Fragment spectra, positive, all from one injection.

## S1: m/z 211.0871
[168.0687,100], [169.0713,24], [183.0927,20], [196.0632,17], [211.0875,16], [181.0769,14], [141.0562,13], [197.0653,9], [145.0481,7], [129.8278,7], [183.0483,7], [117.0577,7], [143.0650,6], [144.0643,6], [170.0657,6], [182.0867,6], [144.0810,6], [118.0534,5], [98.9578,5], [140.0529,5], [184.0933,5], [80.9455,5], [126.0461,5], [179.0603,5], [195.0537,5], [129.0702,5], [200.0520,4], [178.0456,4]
[M+H]+ of C13H10N2O, probably Pyocyanin, C[n+]1c2ccccc2nc2c([O-])cccc21. Confidence 0.84. Observed at 91 s.
Possible structures for C13H10N2O [M+H]+ (probability): Pyocyanin, C[n+]1c2ccccc2nc2c([O-])cccc21 84%; not listed 16%
Peaks: 211.0875 = precursor; 195.0537 = C12H7N2O+ loss of CH4; 183.0927 = C12H11N2+ loss of CO; 181.0769 = C12H9N2+ loss of CH2O; 179.0603 = C12H7N2+ loss of CH4O; 144.0810 = C10H10N+ loss of C3HNO; 129.0702 = C10H9+ loss of C3H2N2O

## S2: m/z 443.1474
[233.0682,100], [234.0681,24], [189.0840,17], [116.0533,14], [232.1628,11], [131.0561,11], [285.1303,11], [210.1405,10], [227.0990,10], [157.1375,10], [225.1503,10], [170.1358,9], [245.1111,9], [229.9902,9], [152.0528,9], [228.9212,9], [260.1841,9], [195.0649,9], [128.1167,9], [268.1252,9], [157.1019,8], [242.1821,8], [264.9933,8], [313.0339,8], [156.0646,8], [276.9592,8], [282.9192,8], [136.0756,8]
[2M+Na]+ of C13H10N2O; best candidate, uncertain: Pyocyanin, C[n+]1c2ccccc2nc2c([O-])cccc21. Another ion of the same compound would help confirm this. Confidence 0.66. Observed at 158 s.
Peaks: 233.0682 = C13H10N2NaO+; 195.0649 = C9H8N4Na+; 157.1019 = C12H13+; 136.0756 = C8H10NO+

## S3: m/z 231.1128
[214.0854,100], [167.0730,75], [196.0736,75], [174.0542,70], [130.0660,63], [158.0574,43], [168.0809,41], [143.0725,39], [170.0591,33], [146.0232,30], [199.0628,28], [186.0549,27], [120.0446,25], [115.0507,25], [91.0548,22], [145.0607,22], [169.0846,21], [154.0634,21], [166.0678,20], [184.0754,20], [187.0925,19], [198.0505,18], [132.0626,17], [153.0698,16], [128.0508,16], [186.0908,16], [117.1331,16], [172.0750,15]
Likely formula C13H14N2O2 ([M+H]+, ion C13H15N2O2+). Confidence 0.83. Observed at 165 s.
Peaks: 214.0854 = C13H12NO2+ loss of NH3; 186.0908 = C12H12NO+ loss of CH3NO; 186.0549 = C11H8NO2+ loss of C2H7N; 184.0754 = C12H10NO+ loss of CH5NO; 174.0542 = C10H8NO2+ loss of C3H7N; 172.0750 = C11H10NO+ loss of C2H5NO; 170.0591 = C11H8NO+ loss of C2H7NO; 168.0809 = C12H10N+ loss of CH5NO2; 153.0698 = C12H9+ loss of CH6N2O2; 130.0660 = C9H8N+; 128.0508 = C9H6N+; 120.0446 = C7H6NO+; 115.0507 = C4H7N2O2+; 91.0548 = C7H7+

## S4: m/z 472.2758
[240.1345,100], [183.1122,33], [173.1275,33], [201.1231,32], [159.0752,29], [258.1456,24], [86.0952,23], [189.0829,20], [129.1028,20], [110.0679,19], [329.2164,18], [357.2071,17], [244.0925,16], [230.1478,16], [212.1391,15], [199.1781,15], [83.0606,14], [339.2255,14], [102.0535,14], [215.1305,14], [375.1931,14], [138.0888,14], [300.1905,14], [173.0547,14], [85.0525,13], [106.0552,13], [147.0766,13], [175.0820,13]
Low-mass fragments fit 173.0547 C6H9N2O4+, 86.0952 C5H12N+, 83.0606 C4H7N2+. Observed at 179 s.

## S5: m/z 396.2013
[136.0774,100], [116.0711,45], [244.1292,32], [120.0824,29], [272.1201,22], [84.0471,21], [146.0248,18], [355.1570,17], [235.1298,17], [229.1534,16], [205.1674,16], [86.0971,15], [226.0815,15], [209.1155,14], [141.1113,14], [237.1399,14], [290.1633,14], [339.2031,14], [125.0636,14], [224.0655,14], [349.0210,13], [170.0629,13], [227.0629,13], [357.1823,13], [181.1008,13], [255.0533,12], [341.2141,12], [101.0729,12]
Low-mass fragments fit 116.0711 C5H10NO2+, 86.0971 C5H12N+. Observed at 201 s.

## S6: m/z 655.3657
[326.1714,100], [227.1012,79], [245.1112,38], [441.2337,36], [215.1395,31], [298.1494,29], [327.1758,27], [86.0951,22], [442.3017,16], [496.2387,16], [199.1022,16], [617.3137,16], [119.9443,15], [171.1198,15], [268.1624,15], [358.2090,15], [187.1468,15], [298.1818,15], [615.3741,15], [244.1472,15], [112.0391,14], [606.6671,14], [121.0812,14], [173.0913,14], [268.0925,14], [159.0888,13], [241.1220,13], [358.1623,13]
Low-mass fragments fit 112.0391 C5H6NO2+, 86.0951 C5H12N+. Observed at 206 s.

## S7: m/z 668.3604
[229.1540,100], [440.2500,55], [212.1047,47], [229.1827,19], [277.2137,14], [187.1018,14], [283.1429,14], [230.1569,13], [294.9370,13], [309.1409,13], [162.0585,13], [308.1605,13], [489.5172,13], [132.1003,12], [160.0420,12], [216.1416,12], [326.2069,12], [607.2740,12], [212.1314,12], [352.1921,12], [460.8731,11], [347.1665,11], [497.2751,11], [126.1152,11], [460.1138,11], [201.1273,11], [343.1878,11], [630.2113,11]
Likely formula C30H49N7O10 ([M+H]+, ion C30H50N7O10+). A better scan would help confirm this. Confidence 0.88. Observed at 215 s.
Peaks: 283.1429 = C17H19N2O2+; 229.1540 = C11H21N2O3+; 201.1273 = C14H17O+

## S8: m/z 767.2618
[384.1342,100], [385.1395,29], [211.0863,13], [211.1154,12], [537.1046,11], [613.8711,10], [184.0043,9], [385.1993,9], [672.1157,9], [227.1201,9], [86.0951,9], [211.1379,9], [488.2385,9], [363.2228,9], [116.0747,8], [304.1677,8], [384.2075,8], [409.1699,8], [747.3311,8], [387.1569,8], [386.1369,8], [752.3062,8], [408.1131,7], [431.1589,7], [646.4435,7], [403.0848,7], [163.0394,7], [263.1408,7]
The ion at 384.1342 would be the monomer if this is a proton-bound dimer. Low-mass fragments fit 86.0951 C5H12N+. Observed at 240 s.

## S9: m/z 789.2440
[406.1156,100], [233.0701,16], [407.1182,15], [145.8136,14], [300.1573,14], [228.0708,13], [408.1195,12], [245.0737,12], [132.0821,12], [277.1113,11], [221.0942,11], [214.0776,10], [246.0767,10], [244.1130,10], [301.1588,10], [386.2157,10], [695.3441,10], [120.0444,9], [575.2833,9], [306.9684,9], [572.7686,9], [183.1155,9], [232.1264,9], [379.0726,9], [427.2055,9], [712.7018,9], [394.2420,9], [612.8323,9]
Low-mass fragments fit 132.0821 C9H10N+. Observed at 240 s.

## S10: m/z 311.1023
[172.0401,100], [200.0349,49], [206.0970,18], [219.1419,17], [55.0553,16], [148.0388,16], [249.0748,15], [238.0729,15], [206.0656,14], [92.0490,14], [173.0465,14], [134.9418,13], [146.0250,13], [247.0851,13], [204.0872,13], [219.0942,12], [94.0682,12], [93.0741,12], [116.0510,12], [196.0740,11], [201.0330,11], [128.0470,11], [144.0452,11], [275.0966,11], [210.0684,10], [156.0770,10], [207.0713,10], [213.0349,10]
Mass differences fit CH2O2 + H2O to 247.0851. Low-mass fragments fit 55.0553 C4H7+. Observed at 259 s.

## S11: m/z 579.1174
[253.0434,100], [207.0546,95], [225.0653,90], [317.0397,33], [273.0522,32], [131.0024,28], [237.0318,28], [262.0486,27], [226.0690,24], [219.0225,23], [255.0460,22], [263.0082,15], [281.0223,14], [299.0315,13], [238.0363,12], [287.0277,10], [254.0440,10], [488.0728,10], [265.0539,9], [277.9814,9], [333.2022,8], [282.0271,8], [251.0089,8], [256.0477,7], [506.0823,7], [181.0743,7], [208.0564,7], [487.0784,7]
Tentative composition C27H23N4O9S+. Confidence 0.75. Observed at 287 s.
Peaks: 282.0271 = C8H12NO8S+

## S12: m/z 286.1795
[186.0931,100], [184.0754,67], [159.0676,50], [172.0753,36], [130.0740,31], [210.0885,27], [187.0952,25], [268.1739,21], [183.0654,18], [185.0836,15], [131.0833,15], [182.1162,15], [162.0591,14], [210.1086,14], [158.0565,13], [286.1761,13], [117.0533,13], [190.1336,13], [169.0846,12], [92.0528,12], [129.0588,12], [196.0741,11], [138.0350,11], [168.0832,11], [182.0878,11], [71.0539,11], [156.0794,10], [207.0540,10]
No confident match or formula. Observed at 295 s.

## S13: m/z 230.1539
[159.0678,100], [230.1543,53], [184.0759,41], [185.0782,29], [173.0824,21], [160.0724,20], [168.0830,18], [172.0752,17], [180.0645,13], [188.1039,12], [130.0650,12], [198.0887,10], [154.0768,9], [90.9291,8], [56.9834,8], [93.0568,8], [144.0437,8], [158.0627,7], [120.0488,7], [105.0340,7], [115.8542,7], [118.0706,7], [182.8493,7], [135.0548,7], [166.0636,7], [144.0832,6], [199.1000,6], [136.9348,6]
Low-mass fragments fit 130.0650 C9H8N+. Observed at 295 s.

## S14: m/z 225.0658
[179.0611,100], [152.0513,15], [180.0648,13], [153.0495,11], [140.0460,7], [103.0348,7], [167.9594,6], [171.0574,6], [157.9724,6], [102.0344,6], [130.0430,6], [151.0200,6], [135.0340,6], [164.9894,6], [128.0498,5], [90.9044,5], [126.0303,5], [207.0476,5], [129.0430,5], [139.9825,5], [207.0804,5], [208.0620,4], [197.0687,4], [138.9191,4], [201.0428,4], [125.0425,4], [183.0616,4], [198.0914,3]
[M+H]+ of C13H8N2O2; best candidate, uncertain: phenazine-1-carboxylic acid, O=C(O)c1cccc2nc3ccccc3nc12. Confidence 0.56. Observed at 317 s.
Possible structures for C13H8N2O2 [M+H]+ (probability): phenazine-1-carboxylic acid, O=C(O)c1cccc2nc3ccccc3nc12 56%; phenazine-2-carboxylic acid, O=C(O)c1ccc2nc3ccccc3nc2c1 3%; not listed 41%
Peaks: 179.0611 = C12H7N2+ loss of CH2O2; 128.0498 = C9H6N+ loss of C4H3NO2; 102.0344 = C7H4N+

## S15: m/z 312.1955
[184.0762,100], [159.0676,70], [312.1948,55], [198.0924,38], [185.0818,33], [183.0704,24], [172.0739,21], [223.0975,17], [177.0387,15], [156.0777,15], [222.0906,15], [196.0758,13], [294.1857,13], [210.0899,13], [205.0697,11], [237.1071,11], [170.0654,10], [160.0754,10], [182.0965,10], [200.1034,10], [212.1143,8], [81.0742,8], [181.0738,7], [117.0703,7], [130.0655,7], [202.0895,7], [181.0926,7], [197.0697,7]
Formula candidates: C20H26NO2+, score 0.90. If right, neutral C20H25NO2, [M+H]+. If C20H26NO2+: fragments: 294.1857 C20H24NO+, 210.0899 C14H12NO+, 198.0924 C13H12NO+, 196.0758 C13H10NO+, 184.0762 C12H10NO+, 182.0965 C13H12N+, 160.0754 C10H10NO+, 130.0655 C9H8N+, 117.0703 C9H9+. Mass differences fit H2O to 294.1857. Observed at 327 s.

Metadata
Organism listed for the study: Homo sapiens
Acquired on: maXis
Preparation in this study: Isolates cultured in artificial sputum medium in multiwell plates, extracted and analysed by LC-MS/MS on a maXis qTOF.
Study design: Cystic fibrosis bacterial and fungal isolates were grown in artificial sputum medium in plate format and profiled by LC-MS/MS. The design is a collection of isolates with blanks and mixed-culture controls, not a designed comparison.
Medium: artificial sputum medium
Material: culture
Dataset: CF Strains ASM Media
Keywords: Cystic Fibrosis, isolates, pathogen
